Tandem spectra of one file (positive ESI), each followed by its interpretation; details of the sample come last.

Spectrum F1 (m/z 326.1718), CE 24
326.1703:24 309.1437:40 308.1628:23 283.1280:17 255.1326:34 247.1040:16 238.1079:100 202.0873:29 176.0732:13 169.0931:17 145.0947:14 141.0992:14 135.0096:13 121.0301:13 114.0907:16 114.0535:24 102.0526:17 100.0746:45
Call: Neutral losses: NH3 to 309.1437. By mass alone: 114.0535 C5H8NO2+, 100.0746 C5H10NO+. Tentative formulas, best first: C12H28N3O5S+, score 0.21. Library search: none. Eluted at 489 s.

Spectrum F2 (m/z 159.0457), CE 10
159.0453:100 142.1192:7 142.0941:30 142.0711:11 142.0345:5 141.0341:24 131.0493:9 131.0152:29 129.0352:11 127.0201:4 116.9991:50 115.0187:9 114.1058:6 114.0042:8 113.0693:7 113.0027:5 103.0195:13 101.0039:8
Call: Neutral losses: H2O to 141.0341, C2H4 to 131.0152, CH2O to 129.0352, C3H6 to 116.9991. By mass alone: 113.0693 C5H9N2O+. No formula scored well. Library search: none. Eluted at 507 s.

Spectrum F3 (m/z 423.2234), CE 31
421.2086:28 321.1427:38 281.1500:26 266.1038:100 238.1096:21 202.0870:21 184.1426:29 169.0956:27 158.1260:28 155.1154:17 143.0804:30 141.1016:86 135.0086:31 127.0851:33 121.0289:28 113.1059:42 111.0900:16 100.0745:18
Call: By mass alone: 169.0956 C8H13N2O2+, 127.0851 C6H11N2O+, 113.1059 C6H13N2+, 100.0745 C5H10NO+. No formula scored well. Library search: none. Eluted at 522 s.

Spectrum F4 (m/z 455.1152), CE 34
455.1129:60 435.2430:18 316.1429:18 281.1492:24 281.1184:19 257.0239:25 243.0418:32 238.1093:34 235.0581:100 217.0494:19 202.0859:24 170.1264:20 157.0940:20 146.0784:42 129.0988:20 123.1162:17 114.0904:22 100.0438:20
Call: By mass alone: 114.0904 C6H12NO+. No formula scored well. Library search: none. Eluted at 542 s.

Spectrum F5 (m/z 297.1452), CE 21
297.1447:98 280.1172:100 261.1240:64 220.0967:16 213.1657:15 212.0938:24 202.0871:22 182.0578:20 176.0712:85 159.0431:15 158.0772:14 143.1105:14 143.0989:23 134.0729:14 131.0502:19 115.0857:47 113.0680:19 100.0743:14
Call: Neutral losses: NH3 to 280.1172, 2 H2O to 261.1240. By mass alone: 115.0857 C5H11N2O+, 100.0743 C5H10NO+. No formula scored well. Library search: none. Eluted at 507 s.

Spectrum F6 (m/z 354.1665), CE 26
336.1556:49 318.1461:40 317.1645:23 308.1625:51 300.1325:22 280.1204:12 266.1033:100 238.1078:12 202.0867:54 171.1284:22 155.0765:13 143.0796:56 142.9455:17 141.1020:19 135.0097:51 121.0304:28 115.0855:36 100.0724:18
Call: Neutral losses: H2O to 336.1556. By mass alone: 143.0796 C6H11N2O2+, 115.0855 C5H11N2O+. No formula scored well. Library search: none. Eluted at 514 s.

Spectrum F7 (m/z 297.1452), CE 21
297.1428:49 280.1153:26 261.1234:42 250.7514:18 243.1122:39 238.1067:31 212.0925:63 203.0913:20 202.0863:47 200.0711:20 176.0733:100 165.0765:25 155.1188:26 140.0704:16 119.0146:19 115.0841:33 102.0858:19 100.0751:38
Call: Neutral losses: 2 H2O to 261.1234, 3 H2O to 243.1122. No formula scored well. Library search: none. Eluted at 542 s.

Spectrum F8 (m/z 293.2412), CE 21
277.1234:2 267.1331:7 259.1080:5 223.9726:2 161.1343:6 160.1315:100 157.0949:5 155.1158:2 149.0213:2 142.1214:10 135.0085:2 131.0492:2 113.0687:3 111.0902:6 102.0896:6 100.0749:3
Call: [M+H]+ of C14H32N2O4; best candidate, uncertain: Edetol, CC(O)CN(CCN(CC(C)O)CC(C)O)CC(C)O. Class: Organonitrogen compounds. Confidence 0.50. Eluted at 496 s.
Chance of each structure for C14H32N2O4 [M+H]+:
  Edetol, CC(O)CN(CCN(CC(C)O)CC(C)O)CC(C)O 50%
  something else 50%
Peaks:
  102.0896: C5H12NO+ (C9H21NO3 lost)
  111.0902: C6H11N2+ (C8H22O4 lost)
  142.1214: C8H16NO+ (C6H17NO3 lost)
  157.0949: C7H13N2O2+ (C7H20O2 lost)
  160.1315: C8H18NO2+ (C6H15NO2 lost)

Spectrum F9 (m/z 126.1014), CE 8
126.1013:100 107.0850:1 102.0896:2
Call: Composition C6H12N3+; not identified further. This scan alone may not settle the call. Eluted at 526 s.

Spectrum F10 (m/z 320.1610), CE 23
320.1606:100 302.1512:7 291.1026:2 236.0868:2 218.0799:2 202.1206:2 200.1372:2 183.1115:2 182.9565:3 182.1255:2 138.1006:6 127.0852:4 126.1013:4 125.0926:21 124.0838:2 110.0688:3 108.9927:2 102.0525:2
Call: By mass alone: 127.0852 C6H11N2O+, 126.1013 C6H12N3+. No formula scored well. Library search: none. Eluted at 525 s.

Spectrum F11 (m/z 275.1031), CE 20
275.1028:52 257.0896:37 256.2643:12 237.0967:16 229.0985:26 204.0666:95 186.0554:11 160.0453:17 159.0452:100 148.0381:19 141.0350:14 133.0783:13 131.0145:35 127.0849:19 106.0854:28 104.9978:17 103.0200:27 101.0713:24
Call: By mass alone: 127.0849 C6H11N2O+, 106.0854 C4H12NO2+. No formula scored well. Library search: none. Eluted at 530 s.

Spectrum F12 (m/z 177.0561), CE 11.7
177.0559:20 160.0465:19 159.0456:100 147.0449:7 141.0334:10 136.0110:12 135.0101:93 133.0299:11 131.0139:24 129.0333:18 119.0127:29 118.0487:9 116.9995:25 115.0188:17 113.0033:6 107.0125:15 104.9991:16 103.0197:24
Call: Likely aluminium adduct ion: AlC5H12NO4+. Confidence 0.73. Eluted at 510 s.

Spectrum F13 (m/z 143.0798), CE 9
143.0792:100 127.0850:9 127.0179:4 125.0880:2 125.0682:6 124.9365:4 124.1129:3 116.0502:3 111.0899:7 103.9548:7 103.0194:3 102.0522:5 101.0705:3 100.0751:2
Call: Neutral losses: H2O to 125.0682, HNCO to 100.0751. By mass alone: 127.0850 C6H11N2O+. No formula scored well. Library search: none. Eluted at 495 s.

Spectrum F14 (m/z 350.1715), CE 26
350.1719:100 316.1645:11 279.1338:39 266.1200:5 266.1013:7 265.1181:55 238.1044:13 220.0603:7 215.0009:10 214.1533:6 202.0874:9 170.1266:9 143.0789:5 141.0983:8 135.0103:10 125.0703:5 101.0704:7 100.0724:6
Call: By mass alone: 170.1266 C8H16N3O+. No formula scored well. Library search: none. Eluted at 507 s.

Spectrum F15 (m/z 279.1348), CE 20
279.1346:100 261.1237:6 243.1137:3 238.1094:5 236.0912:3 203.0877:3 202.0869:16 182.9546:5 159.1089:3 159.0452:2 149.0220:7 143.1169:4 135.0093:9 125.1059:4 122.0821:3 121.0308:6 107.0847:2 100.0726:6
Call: Neutral losses: H2O to 261.1237, 2 H2O to 243.1137. Tentative formulas, best first: C11H23N2O4S+, score 0.73. Top candidate: [M+H]+ of C11H22N2O4S. Under C11H23N2O4S+: main product ions: 261.1237 C11H21N2O3S+, 243.1137 C11H19N2O2S+, 202.0869 C9H16NO2S+, 159.0452 C7H11O2S+, 149.0220 C8H5O3+, 143.1169 C7H15N2O+, 135.0093 C4H7O3S+, 125.1059 C7H13N2+, 121.0308 C4H9O2S+, 107.0847 C8H11+. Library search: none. Eluted at 500 s.

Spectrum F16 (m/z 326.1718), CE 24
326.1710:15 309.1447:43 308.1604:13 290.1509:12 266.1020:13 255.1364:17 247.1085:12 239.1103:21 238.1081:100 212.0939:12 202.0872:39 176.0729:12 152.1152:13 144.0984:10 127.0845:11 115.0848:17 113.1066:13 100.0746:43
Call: Neutral losses: NH3 to 309.1447, H2O to 308.1604, 2 H2O to 290.1509. Tentative formulas, best first: C12H28N3O5S+, score 0.74. Top candidate: [M+H]+ of C12H27N3O5S. Under C12H28N3O5S+: assigned ions: 309.1447 C12H25N2O5S+, 308.1604 C12H26N3O4S+, 290.1509 C12H24N3O3S+, 266.1020 C10H20NO5S+, 247.1085 C10H19N2O3S+, 238.1081 C9H20NO4S+, 202.0872 C9H16NO2S+, 176.0729 C7H14NO2S+, 127.0845 C6H11N2O+, 115.0848 C5H11N2O+, 113.1066 C6H13N2+, 100.0746 C5H10NO+. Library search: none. Eluted at 527 s.

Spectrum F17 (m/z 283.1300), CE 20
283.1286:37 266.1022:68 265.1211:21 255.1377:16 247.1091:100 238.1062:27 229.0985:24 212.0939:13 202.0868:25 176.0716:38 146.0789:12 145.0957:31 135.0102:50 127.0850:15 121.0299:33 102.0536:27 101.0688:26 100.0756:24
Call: Likely formula C10H22N2O5S ([M+H]+, ion C10H23N2O5S+). Confidence 0.76. Eluted at 541 s.
Peaks:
  102.0536: C4H8NO2+ (C6H15NO3S lost)
  121.0299: C4H9O2S+ (C6H14N2O3 lost)
  127.0850: C6H11N2O+ (C4H12O4S lost)
  135.0102: C4H7O3S+ (C6H16N2O2 lost)
  145.0957: C6H13N2O2+ (C4H10O3S lost)
  146.0789: C6H12NO3+ (C4H11NO2S lost)
  176.0716: C7H14NO2S+ (C3H9NO3 lost)
  202.0868: C9H16NO2S+ (CH7NO3 lost)
  229.0985: C10H17N2O2S+ (3 H2O lost)
  247.1091: C10H19N2O3S+ (2 H2O lost)
  266.1022: C10H20NO5S+ (NH3 lost)
  283.1286: C10H23N2O5S+ precursor

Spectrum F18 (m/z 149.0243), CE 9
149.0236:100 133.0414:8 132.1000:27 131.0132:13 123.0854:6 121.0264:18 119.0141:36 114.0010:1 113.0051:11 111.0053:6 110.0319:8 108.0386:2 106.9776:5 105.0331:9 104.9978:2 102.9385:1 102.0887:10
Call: Neutral losses: H2O to 131.0132, CH2O to 119.0141, C3H6 to 106.9776. No formula scored well. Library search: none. Eluted at 547 s.

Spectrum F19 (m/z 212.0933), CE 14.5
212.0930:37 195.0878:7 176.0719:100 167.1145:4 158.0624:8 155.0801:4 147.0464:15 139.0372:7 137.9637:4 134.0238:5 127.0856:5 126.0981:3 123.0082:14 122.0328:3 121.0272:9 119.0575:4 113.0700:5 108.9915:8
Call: Neutral losses: 2 H2O to 176.0719. No formula scored well. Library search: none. Eluted at 541 s.

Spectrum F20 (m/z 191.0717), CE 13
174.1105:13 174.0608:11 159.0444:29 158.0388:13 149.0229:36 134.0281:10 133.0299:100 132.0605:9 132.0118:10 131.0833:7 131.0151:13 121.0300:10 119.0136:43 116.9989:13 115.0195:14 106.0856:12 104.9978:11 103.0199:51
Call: Neutral losses: CH4O to 159.0444. No formula scored well. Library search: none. Eluted at 535 s.

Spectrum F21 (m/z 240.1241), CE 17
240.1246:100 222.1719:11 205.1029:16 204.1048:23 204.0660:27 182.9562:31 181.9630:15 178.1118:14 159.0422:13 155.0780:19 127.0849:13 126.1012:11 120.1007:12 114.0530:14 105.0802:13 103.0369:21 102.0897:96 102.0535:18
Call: By mass alone: 126.1012 C6H12N3+, 120.1007 C5H14NO2+, 102.0897 C5H12NO+. No formula scored well. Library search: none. Eluted at 516 s.

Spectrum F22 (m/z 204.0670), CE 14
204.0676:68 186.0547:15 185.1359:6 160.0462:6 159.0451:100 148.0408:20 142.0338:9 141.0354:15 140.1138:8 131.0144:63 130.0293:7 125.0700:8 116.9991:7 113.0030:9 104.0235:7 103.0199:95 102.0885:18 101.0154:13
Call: Neutral losses: CH3NO to 159.0451. By mass alone: 125.0700 C6H9N2O+. No formula scored well. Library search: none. Eluted at 521 s.

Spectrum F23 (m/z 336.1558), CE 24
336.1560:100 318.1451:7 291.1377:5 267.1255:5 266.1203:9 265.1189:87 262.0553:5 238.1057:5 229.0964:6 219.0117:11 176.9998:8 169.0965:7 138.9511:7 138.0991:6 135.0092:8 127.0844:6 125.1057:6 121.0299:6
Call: By mass alone: 125.1057 C7H13N2+. Tentative formulas, best first: C21H22NO3+, score 0.39. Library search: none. Eluted at 525 s.

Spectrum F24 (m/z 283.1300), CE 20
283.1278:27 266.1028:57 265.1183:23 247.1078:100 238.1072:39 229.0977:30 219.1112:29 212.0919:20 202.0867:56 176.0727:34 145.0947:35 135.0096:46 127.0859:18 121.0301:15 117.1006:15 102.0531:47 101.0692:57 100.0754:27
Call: Likely formula C10H22N2O5S ([M+H]+, ion C10H23N2O5S+). Confidence 0.75. Eluted at 518 s.
Peaks:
  100.0754: C5H10NO+ (C5H13NO4S lost)
  101.0692: C4H9N2O+ (C6H14O4S lost)
  102.0531: C4H8NO2+ (C6H15NO3S lost)
  117.1006: C5H13N2O+ (C5H10O4S lost)
  121.0301: C4H9O2S+ (C6H14N2O3 lost)
  127.0859: C6H11N2O+ (C4H12O4S lost)
  135.0096: C4H7O3S+ (C6H16N2O2 lost)
  145.0947: C6H13N2O2+ (C4H10O3S lost)
  176.0727: C7H14NO2S+ (C3H9NO3 lost)
  202.0867: C9H16NO2S+ (CH7NO3 lost)
  212.0919: C7H18NO4S+ (C3H5NO lost)
  229.0977: C10H17N2O2S+ (3 H2O lost)
  238.1072: C9H20NO4S+ (CH3NO lost)
  247.1078: C10H19N2O3S+ (2 H2O lost)
  265.1183: C10H21N2O4S+ (H2O lost)
  266.1028: C10H20NO5S+ (NH3 lost)
  283.1278: C10H23N2O5S+ precursor

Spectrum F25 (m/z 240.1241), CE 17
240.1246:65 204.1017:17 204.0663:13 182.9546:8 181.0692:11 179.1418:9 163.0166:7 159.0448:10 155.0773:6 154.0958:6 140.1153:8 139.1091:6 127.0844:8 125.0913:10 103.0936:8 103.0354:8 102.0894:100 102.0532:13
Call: Neutral losses: 2 H2O to 204.1017. No formula scored well. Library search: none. Eluted at 488 s.

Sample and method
Species: Homo sapiens
Instrument: Agilent 6550 QTOF
Material: follicular fluid
Method: HILIC positive mode
Clinical group: unexplained infertility
This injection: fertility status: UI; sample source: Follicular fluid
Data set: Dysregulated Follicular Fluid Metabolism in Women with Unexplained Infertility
